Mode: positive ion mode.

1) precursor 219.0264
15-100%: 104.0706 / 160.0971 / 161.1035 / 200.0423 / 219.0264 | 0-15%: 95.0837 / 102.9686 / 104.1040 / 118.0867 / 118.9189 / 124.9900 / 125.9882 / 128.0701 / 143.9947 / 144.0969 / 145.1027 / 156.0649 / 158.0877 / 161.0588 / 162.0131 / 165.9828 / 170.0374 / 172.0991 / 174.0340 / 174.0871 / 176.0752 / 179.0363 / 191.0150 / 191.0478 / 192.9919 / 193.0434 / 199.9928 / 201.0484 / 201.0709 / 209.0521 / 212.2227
No annotation. It comes off at 0.3 min.

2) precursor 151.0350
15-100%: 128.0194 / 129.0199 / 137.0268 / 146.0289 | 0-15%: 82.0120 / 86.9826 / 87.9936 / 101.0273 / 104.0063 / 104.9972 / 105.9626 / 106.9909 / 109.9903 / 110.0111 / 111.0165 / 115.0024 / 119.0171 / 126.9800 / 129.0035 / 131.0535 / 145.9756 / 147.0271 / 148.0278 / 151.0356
Probably not a sample metabolite as such: magnesium adduct ion, MgC5H7N2O2+. It comes off at 0.3 min.

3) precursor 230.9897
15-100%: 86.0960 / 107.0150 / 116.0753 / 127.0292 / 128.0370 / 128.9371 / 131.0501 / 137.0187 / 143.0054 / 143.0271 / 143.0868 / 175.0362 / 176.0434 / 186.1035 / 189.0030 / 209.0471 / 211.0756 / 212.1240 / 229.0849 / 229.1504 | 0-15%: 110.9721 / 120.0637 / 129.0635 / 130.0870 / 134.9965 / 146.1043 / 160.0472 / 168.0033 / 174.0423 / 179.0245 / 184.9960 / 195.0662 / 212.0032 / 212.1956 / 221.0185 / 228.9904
Not annotated. It comes off at 0.3 min.

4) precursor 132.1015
15-100%: 86.0959 [C5H12N+ loss of CH2O2] / 132.1012 [C6H14NO2+ (precursor)] | 0-15%: 87.0541
C6H14NO2+; most likely C6H13NO2 as [M+H]+. No structure assigned. Class: Carboxylic acids and derivatives. It comes off at 0.4 min.
Ranked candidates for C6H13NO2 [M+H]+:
- Isoleucine, CCC(C)C(N)C(=O)O 0.26
- Leucine, CC(C)CC(N)C(=O)O 0.05
- not listed 0.69

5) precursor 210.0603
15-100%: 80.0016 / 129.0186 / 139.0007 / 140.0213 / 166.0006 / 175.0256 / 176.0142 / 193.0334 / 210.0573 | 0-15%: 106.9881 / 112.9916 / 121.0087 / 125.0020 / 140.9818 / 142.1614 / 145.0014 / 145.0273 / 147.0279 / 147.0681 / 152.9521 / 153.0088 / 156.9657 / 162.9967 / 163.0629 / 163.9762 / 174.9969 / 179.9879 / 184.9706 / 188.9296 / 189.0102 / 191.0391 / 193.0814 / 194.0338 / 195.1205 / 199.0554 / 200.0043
Ion formula probably C6H12NO7+. It comes off at 0.4 min.

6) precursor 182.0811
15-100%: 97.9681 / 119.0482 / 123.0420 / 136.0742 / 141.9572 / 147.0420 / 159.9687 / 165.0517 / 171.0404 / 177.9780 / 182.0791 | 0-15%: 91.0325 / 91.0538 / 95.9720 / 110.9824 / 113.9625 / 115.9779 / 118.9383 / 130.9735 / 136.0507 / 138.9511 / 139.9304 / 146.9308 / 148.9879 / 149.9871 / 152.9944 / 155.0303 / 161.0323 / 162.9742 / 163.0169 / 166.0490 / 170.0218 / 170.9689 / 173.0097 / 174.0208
[M+H]+ of C9H11NO3, probably Tyrosine, NC(Cc1ccc(O)cc1)C(=O)O. It comes off at 0.4 min.

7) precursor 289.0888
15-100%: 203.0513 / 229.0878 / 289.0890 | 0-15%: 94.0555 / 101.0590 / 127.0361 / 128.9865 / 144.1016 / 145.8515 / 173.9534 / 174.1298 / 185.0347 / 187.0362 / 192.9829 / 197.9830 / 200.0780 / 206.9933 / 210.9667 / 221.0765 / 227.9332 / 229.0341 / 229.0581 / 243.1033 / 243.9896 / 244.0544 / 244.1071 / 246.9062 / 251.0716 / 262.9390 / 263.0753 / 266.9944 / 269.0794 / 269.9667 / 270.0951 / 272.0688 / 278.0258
The ion is C10H18NaO8+. This scan alone may not settle the call. It comes off at 0.4 min.

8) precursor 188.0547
15-100%: 102.0535 [C4H8NO2+ loss of C3H2O3] / 142.0493 [C6H8NO3+ loss of CH2O2] / 170.0432 [C7H8NO4+ loss of H2O] / 188.0556 [C7H10NO5+ (precursor)] | 0-15%: 74.9528 / 88.0374 / 103.0374 [C4H7O3+ loss of C3H3NO2] / 114.9707 / 115.0478 / 127.0302 / 131.0505 / 141.9548 / 143.0562 / 152.9523 / 153.0314 / 157.9932 / 159.9672 / 166.0850 / 167.1892 / 170.0817 / 176.9844 / 179.1089 / 184.9604
C7H10NO5+; most likely C7H9NO5 as [M+H]+. No structure assigned. It comes off at 0.5 min.

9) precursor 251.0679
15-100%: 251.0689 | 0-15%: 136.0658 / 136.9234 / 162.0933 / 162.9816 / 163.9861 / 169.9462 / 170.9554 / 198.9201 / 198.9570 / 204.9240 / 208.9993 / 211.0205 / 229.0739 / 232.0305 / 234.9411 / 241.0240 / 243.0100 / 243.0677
The ion is C14H12NaO3+. Another ion of the same compound would help confirm this. It comes off at 0.5 min.

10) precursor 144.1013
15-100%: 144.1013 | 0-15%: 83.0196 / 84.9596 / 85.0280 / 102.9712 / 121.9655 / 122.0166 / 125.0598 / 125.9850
Ion formula probably C7H14NO2+. It comes off at 0.5 min.

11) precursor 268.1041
15-100%: 136.0610 [C5H6N5+ protonated adenine] / 268.1032 [C10H14N5O4+ (precursor)] | 0-15%: 85.0271 [C4H5O2+ loss of C6H9N5O2] / 105.0525 / 119.0320 / 127.0345 / 137.0609 / 145.0484 [C6H9O4+ loss of C4H5N5] / 163.0618 [C7H7N4O+ loss of C3H7NO3]
[M+H]+ of C10H13N5O4, probably Adenosine, Nc1ncnc2c1ncn2C1OC(CO)C(O)C1O. It comes off at 0.5 min.
Ranked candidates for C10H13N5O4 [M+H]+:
- Adenosine, Nc1ncnc2c1ncn2C1OC(CO)C(O)C1O 0.76
- not listed 0.24

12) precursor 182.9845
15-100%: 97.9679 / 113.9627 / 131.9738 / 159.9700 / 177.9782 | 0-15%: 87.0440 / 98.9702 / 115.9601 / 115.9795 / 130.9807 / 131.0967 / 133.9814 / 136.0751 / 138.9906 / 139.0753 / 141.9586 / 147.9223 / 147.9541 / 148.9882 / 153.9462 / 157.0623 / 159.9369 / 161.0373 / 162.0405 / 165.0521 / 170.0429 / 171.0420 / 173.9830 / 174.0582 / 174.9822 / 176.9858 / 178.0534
Reads as inorganic or metal-containing ion. It comes off at 0.5 min.

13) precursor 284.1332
15-100%: 85.0279 [C4H5O2+ loss of C6H17NO6] / 127.0386 [C6H7O3+ loss of C4H15NO5] / 145.0502 [C6H9O4+ loss of C4H13NO4] / 152.0560 [C4H10NO5+ loss of C6H12O3] / 163.0573 | 0-15%: 81.0275 / 87.0284 / 87.0438 [C4H7O2+ loss of C6H15NO6] / 95.0116 [C5H3O2+ loss of C5H19NO6] / 97.0280 [C5H5O2+ loss of C5H17NO6] / 97.0676 / 105.0542 [C4H9O3+ loss of C6H13NO5] / 122.0792 / 135.0313 / 135.0694 / 138.0546 / 145.0200 / 153.0380 [C4H9O6+ loss of C6H13NO2] / 153.0627 / 164.0591 / 179.0186 / 180.9686 / 184.9946 / 203.0214 / 205.0037 / 207.9798 / 217.9442 / 221.0404 / 222.0341 / 244.9291 / 247.0349 / 249.0960 / 265.2560 / 267.1119 / 282.1328 / 282.2759
Ion formula probably C10H22NO8+. This scan alone may not settle the call. It comes off at 0.5 min.

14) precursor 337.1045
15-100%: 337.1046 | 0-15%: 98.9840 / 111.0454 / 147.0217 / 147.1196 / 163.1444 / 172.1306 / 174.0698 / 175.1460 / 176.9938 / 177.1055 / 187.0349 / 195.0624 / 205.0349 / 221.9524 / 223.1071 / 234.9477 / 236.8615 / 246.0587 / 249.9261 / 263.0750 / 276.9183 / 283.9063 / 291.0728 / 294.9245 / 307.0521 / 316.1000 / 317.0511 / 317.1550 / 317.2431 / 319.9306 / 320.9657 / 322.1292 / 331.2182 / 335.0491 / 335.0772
The ion is C18H18NaO5+. Another ion of the same compound would help confirm this. It comes off at 0.5 min.

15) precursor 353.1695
15-100%: 148.0759 [C9H10NO+] / 160.0741 [C10H10NO+ loss of C7H15NO5] / 322.1277 [C16H20NO6+ loss of CH5N] / 353.1712 [C17H25N2O6+ (precursor)] | 0-15%: 116.0568 / 127.0722 / 131.0509 / 132.0779 / 133.0506 / 158.9918 [C5H3O6+ loss of C12H22N2] / 160.1521 / 161.0148 / 161.0798 / 180.0723 / 185.0138 / 191.1188 [C11H15N2O+ loss of C6H10O5] / 195.0290 [C9H7O5+ loss of C8H18N2O] / 203.0232 / 215.0275 [C7H7N2O6+ loss of C10H18] / 221.0337 / 237.1302 / 263.0441 / 284.0565 / 289.0430 / 305.0586 / 310.1272 [C15H20NO6+ loss of C2H5N] / 311.1269 / 313.0342 / 314.8557 / 317.7537 / 323.0619 / 323.1364 / 331.0576 / 341.0720 / 342.0781 / 351.0572
Ion formula probably C17H25N2O6+. This scan alone may not settle the call. It comes off at 0.6 min.

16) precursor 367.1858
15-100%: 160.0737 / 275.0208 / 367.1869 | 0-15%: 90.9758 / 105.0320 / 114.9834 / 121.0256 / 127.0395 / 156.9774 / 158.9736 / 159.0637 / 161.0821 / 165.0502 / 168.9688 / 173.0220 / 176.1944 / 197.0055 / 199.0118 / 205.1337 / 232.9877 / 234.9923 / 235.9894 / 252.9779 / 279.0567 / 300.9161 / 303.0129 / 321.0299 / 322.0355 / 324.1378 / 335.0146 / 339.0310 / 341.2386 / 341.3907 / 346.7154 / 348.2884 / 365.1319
The ion is C18H27N2O6+. This scan alone may not settle the call. It comes off at 0.6 min.

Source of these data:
Sample origin: Citrus sinensis
Instrument: maXis 4G
Preparation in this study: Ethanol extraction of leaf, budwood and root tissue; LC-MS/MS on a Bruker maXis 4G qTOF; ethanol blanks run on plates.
Genotype: rootstock Swingle
Extract: ethanol
Material: Roots
Disease rating: 3
Strain: Valencia scion
Setting: orchard grove
Study: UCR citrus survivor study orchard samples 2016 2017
